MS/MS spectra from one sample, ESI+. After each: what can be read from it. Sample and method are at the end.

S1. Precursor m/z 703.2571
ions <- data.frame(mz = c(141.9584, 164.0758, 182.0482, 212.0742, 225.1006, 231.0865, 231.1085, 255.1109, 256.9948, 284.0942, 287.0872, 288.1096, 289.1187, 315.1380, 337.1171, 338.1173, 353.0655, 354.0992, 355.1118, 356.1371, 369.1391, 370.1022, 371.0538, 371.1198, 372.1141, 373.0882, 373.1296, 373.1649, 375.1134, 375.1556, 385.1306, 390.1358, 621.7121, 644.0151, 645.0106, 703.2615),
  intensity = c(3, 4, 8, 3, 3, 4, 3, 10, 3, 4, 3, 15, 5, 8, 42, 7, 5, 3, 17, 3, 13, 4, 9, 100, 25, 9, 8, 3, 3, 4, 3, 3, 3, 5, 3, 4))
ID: Formula candidates: C36H42ClF2N2O8+ (97% of fragment height). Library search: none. RT 3.9 min.

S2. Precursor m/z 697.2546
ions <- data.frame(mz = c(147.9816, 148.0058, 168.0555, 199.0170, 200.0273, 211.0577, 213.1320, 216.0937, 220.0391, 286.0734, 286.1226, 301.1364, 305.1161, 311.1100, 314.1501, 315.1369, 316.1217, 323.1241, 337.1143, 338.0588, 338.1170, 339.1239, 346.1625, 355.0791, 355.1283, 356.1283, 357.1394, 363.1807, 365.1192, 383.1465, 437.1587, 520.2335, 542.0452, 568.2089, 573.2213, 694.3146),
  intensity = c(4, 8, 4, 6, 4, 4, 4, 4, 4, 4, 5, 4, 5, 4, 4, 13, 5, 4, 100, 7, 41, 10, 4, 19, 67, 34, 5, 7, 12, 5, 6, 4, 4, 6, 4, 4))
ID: Formula candidates: C30H41N4O15+ (93% of fragment height). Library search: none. RT 3.9 min.

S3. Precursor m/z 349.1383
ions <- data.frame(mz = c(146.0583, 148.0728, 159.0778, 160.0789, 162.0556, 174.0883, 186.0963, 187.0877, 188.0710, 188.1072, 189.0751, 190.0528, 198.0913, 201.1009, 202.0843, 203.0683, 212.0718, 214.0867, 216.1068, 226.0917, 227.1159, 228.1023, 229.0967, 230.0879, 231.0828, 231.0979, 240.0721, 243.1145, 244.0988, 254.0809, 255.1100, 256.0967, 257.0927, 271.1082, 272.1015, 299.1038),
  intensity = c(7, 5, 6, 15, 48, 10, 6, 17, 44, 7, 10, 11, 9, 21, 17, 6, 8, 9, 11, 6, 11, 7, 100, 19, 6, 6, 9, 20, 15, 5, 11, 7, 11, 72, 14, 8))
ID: Best ion formula, uncertain: C17H21N2O6+. This scan alone may not settle the call. RT 3.9 min.

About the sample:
Source given for the study: animalia
MS platform: maXis
Preparation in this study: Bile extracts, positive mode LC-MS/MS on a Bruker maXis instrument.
Material: bile
Method: positive mode LC-MS/MS, maXis
Dataset: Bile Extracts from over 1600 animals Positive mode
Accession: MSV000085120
